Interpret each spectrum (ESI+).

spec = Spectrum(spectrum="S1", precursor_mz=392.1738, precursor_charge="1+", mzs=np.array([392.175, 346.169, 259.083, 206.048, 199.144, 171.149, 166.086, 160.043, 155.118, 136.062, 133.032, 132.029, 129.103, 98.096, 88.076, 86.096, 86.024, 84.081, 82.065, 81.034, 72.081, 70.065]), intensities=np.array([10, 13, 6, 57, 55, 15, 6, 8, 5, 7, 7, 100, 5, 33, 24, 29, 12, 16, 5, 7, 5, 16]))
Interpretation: Mass differences fit CH2O2 to 346.169. By mass alone: 171.149 C9H19N2O+, 155.118 C8H15N2O+, 136.062 C5H6N5+, 129.103 C6H13N2O+, 98.096 C6H12N+, 88.076 C4H10NO+, 86.096 C5H12N+, 86.024 C3H4NO2+, 84.081 C5H10N+, 82.065 C5H8N+, 81.034 C5H5O+, 72.081 C4H10N+, 70.065 C4H8N+. Observed at 168 s.

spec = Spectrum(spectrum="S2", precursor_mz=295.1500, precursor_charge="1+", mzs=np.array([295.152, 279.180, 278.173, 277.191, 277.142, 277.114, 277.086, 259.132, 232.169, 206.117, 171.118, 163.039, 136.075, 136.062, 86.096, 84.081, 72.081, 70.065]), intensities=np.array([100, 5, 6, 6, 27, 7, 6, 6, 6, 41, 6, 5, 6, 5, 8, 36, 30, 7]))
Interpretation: By mass alone: 136.062 C5H6N5+, 86.096 C5H12N+, 84.081 C5H10N+, 72.081 C4H10N+, 70.065 C4H8N+. Observed at 168 s.

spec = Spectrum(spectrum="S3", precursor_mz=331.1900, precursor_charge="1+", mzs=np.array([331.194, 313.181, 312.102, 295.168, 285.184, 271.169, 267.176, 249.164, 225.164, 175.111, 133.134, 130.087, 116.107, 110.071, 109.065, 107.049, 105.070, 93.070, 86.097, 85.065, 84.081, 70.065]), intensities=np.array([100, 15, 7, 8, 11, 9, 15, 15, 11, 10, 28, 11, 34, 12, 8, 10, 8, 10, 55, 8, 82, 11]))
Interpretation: Mass differences fit CH2O2 to 285.184, C2H4O2 to 271.169. By mass alone: 133.134 C6H17N2O+, 116.107 C6H14NO+, 110.071 C5H8N3+, 109.065 C7H9O+, 107.049 C7H7O+, 105.070 C8H9+, 93.070 C7H9+, 86.097 C5H12N+, 85.065 C5H9O+, 84.081 C5H10N+, 70.065 C4H8N+. Observed at 169 s.

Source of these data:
Organism or sample type: Mus musculus
MS platform: Q Exactive
Material: stool
Strain: C57BL/6N
Method: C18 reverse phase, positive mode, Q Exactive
Time: post stress
Sleep: ad libitum
Extract: methanol-water (1:1)
Treatment: BBS (control)
Latitude and longitude as deposited: 42.06 N, 87.67 W
Dataset: ONR Primary - Stool
